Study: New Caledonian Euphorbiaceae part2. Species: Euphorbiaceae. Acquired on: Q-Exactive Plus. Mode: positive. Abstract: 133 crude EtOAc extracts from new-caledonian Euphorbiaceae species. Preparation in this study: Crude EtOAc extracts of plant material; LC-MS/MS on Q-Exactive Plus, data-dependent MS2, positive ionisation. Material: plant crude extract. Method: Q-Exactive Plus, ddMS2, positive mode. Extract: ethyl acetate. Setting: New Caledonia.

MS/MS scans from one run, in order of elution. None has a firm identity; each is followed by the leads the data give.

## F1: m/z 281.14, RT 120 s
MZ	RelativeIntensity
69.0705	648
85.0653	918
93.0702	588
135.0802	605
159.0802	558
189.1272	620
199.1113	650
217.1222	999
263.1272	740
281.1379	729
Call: Low-mass fragments fit 93.0702 C7H9+, 85.0653 C5H9O+, 69.0705 C5H9+. No formula scored well. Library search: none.

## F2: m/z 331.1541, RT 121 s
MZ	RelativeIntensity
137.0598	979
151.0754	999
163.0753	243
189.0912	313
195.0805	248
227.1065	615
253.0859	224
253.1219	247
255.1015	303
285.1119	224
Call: No formula scored well. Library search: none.

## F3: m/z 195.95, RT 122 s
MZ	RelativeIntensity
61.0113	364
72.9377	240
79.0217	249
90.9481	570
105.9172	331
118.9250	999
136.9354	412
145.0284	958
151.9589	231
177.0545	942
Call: Reads as iron adduct ion (FeC4H4N4S+).

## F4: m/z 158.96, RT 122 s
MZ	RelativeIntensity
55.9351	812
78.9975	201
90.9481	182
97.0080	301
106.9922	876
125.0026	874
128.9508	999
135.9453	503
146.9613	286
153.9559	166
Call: Likely inorganic or metal-containing ion.

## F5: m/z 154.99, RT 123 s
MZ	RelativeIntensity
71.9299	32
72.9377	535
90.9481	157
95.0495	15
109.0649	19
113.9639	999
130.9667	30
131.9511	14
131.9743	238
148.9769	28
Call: Likely inorganic or metal-containing ion.

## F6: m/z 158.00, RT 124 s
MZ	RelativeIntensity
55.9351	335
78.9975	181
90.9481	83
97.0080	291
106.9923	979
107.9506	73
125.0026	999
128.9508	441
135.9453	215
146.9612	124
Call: Likely inorganic or metal-containing ion.

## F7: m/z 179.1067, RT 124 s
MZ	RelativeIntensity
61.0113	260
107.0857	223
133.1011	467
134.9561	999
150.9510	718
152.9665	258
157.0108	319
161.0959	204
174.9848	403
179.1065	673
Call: Low-mass fragments fit 107.0857 C8H11+. No formula scored well. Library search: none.

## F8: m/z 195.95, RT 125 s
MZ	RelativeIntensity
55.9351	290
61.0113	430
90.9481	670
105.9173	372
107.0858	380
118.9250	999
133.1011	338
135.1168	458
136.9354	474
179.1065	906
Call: Reads as iron adduct ion (FeC4H4N4S+).

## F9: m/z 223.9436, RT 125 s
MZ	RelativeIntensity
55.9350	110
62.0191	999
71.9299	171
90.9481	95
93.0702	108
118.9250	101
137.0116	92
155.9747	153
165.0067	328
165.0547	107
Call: Likely inorganic or metal-containing ion.

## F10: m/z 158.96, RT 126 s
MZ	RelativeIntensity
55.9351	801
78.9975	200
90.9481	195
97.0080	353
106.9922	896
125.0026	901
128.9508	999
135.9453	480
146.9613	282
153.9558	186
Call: Likely inorganic or metal-containing ion.

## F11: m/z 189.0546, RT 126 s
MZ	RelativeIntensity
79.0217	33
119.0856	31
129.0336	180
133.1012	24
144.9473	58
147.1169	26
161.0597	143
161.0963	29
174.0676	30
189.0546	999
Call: No formula scored well. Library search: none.

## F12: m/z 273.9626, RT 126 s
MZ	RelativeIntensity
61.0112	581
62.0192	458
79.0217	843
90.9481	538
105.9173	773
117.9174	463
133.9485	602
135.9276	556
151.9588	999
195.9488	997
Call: Likely inorganic or metal-containing ion.

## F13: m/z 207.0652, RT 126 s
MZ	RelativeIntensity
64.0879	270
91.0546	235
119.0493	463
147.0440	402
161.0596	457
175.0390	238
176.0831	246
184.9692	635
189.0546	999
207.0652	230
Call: Low-mass fragments fit 91.0546 C7H7+. Often a marker: 91.0546 (benzyl or tropylium); isomers are possible. No formula scored well. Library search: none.

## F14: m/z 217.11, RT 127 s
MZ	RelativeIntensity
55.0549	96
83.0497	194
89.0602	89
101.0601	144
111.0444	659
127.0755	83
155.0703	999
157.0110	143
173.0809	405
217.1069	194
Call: Low-mass fragments fit 83.0497 C5H7O+, 55.0549 C4H7+. No formula scored well. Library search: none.

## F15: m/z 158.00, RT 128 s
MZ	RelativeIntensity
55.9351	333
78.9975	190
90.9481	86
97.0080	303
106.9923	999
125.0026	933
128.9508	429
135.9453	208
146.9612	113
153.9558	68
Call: Likely inorganic or metal-containing ion.

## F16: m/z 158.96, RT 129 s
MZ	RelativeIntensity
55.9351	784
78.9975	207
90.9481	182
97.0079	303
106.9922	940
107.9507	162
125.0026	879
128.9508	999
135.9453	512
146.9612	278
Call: Likely inorganic or metal-containing ion.

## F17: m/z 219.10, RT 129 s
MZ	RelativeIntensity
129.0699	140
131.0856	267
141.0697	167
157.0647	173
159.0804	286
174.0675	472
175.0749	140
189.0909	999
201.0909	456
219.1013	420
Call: Low-mass fragments fit 141.0697 C11H9+, 131.0856 C10H11+, 129.0699 C10H9+. No formula scored well. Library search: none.

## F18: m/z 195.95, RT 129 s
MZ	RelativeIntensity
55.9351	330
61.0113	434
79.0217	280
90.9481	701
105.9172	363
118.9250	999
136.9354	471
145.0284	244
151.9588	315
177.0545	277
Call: Likely inorganic or metal-containing ion.

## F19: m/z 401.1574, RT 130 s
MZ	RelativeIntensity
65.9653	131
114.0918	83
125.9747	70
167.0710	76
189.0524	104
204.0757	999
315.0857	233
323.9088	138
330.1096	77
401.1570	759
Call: Low-mass fragments fit 167.0710 C9H11O3+, 114.0918 C6H12NO+. No formula scored well. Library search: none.

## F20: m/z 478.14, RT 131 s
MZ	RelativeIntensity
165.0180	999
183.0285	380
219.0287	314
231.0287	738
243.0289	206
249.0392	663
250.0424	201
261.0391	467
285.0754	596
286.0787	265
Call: No formula scored well. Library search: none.

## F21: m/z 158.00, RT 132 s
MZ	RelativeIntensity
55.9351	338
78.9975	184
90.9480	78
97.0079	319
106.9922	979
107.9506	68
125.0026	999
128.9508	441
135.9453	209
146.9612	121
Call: Likely inorganic or metal-containing ion.

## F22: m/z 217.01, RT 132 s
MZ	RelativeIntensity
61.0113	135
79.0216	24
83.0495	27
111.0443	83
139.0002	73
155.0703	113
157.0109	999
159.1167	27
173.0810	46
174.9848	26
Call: No formula scored well. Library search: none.

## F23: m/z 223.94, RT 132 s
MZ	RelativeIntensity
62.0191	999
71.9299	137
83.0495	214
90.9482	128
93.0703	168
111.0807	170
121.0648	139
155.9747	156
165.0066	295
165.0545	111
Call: No formula scored well. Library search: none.

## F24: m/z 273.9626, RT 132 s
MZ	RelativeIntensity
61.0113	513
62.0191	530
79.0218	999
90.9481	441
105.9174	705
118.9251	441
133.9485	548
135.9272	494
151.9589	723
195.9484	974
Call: Likely inorganic or metal-containing ion.

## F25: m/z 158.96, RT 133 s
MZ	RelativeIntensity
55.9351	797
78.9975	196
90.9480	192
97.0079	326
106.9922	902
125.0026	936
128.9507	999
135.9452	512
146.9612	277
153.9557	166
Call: Likely inorganic or metal-containing ion.

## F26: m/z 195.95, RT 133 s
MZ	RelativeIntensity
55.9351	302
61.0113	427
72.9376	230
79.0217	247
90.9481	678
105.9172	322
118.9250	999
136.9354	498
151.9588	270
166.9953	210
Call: Likely inorganic or metal-containing ion.

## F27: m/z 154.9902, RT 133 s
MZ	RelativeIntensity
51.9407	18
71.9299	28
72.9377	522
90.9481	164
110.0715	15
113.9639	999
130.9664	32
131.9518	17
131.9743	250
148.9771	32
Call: Likely inorganic or metal-containing ion.

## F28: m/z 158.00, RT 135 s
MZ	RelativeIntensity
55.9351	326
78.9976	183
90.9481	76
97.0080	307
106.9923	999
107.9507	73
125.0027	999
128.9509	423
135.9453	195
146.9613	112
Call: Likely inorganic or metal-containing ion.

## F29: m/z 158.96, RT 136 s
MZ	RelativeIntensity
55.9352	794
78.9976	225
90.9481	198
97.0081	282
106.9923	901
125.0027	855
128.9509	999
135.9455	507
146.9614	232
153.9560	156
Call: Likely inorganic or metal-containing ion.

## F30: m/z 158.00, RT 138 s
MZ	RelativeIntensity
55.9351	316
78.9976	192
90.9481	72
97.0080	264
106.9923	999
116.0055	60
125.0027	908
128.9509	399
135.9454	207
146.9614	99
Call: Likely inorganic or metal-containing ion.

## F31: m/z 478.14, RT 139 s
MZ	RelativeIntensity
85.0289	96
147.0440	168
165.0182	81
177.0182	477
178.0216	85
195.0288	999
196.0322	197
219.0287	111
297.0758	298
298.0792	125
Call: Reads as calcium adduct ion (CaC15H34O12S+).

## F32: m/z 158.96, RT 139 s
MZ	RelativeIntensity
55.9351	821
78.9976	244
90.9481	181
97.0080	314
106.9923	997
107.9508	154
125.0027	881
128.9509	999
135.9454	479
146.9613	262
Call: Likely inorganic or metal-containing ion.

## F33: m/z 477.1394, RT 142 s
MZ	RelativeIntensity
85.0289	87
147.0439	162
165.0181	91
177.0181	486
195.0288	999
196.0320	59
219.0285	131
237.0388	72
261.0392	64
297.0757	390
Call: Low-mass fragments fit 85.0289 C4H5O2+. No formula scored well. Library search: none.

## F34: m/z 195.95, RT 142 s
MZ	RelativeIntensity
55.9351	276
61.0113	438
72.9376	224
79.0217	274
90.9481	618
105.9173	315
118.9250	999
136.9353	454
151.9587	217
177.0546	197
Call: Likely inorganic or metal-containing ion.
